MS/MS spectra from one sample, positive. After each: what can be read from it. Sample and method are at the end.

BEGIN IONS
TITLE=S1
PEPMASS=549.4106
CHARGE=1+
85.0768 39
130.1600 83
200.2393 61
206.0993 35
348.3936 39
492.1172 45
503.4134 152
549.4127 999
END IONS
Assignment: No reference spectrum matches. No confident formula. Fragments with one fitting formula: 130.1600 C8H20N+, 85.0768 C4H9N2+. Retention 9.8 min.

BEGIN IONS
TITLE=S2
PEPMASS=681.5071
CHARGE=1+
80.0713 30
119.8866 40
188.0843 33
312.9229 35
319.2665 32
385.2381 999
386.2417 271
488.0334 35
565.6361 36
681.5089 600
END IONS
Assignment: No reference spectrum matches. Ranked ion formulas (unconfirmed): C36H74O9P+ (63% of fragment height). Retention 10.1 min.

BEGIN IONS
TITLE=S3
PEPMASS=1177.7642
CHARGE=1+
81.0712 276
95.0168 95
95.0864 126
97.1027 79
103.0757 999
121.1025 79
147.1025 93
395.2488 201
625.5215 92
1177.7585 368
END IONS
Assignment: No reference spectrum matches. No confident formula. Fragments with one fitting formula: 121.1025 C9H13+, 97.1027 C7H13+, 95.0864 C7H11+, 81.0712 C6H9+. Retention 10.2 min.

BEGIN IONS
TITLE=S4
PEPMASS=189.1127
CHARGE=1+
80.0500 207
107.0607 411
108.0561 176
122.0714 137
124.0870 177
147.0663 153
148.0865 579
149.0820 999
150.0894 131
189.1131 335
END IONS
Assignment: Tentative composition C10H13N4+. (p = 0.88). Retention 10.5 min.
Peak formulas, by exact mass: 189.1131 precursor; 149.0820 C7H9N4+; 148.0865 C8H10N3+; 147.0663 C7H7N4+; 124.0870 C6H10N3+; 122.0714 C6H8N3+; 108.0561 C5H6N3+; 107.0607 C6H7N2+; 80.0500 C5H6N+

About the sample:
Species: Homo sapiens
MS platform: Q Exactive
Preparation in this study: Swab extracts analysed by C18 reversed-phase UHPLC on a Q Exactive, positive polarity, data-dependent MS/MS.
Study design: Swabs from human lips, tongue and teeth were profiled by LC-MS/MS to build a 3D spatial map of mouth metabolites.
Material: mouth swab
Method: C18 RP-UHPLC, Q Exactive, positive mode
Project: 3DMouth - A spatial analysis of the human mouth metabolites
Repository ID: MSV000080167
